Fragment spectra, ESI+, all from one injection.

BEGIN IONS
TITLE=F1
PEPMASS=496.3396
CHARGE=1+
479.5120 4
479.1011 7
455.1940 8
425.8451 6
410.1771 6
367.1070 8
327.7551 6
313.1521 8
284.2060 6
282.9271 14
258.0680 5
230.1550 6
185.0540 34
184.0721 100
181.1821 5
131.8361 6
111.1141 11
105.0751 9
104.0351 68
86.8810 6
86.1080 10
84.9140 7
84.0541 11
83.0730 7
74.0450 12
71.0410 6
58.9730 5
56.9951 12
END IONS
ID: Best ion formula, uncertain: C24H51NO7P+. tR 49.7 min.

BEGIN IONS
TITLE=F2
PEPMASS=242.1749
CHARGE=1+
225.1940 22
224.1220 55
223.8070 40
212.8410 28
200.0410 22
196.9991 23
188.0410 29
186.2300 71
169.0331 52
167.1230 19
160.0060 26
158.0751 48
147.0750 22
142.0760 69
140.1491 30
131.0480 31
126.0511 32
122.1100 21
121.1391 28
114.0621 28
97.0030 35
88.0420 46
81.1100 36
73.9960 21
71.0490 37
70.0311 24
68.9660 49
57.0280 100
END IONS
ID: Best ion formula, uncertain: C13H24NO3+. Some main peaks are unassigned, so the spectrum may be mixed. tR 49.7 min.

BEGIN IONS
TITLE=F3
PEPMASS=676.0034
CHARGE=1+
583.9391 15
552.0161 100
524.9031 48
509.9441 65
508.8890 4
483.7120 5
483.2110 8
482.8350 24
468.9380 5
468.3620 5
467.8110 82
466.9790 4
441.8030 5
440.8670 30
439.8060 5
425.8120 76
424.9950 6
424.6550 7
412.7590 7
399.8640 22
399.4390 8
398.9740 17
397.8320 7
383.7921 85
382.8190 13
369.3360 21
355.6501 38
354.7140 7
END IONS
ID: Reads as inorganic or metal-containing ion. tR 49.7 min.

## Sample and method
Organism or sample type: Homo sapiens
Mass spectrometer: Orbitrap Eclipse
Material: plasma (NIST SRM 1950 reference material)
Method: MS/MS in quadrupole linear ion trap
Study: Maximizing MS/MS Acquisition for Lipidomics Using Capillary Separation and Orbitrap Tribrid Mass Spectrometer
Tags: lipidomics, nanoLC, tribrid instrument
